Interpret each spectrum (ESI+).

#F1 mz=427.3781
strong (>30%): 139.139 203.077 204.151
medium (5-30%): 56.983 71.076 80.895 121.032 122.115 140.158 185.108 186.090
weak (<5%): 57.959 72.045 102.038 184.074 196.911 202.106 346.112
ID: Ion formula C26H51O4+; adduct and structure open. A better scan would help confirm this. Much of the strong signal is not assigned to this ion. RT 464 s.

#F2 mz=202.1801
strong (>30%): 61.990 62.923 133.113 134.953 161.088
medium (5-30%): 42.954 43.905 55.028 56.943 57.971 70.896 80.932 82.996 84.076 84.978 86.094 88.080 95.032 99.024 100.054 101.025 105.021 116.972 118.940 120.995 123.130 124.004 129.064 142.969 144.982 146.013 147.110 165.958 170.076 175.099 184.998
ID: Best ion formula, uncertain: C11H24NO2+. Much of the strong signal is not assigned to this ion. RT 469 s.

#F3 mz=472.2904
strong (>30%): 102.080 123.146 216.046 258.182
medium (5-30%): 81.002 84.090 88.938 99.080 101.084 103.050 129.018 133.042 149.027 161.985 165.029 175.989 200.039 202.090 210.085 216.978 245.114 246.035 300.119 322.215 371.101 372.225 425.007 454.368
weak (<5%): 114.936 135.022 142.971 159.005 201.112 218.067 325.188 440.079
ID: No confident formula. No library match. RT 466 s.

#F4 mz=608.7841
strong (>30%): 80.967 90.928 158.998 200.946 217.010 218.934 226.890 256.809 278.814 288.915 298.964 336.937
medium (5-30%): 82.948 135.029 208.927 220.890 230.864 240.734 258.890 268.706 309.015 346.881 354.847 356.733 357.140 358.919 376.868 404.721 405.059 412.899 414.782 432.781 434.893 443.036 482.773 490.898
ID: Reads as inorganic or metal-containing ion. RT 461 s.

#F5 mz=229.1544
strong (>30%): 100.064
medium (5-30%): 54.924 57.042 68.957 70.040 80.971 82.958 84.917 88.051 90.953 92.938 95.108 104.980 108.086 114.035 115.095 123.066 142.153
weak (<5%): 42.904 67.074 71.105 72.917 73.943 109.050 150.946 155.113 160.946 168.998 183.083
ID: Best ion formula, uncertain: C11H21N2O3+. A better scan would help confirm this. RT 469 s.

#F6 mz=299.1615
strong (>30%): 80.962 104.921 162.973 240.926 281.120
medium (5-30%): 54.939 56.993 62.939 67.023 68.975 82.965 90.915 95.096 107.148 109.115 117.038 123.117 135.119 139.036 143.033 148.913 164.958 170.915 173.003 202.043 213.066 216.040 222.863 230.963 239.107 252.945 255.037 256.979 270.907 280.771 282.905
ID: No confident formula. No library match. RT 462 s.

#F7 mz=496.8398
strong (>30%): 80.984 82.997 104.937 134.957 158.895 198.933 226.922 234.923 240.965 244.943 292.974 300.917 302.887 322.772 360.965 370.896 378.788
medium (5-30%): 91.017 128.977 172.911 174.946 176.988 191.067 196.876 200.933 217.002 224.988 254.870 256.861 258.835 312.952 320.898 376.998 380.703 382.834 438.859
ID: Reads as inorganic or metal-containing ion. RT 464 s.

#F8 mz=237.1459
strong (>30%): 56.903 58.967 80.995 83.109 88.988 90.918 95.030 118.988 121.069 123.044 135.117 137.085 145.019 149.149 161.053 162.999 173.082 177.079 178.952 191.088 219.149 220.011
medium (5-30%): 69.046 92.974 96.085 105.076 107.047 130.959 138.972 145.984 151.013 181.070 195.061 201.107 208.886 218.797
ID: No confident formula. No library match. RT 467 s.

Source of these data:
Source: Homo sapiens
Instrument: Orbitrap Eclipse
Sample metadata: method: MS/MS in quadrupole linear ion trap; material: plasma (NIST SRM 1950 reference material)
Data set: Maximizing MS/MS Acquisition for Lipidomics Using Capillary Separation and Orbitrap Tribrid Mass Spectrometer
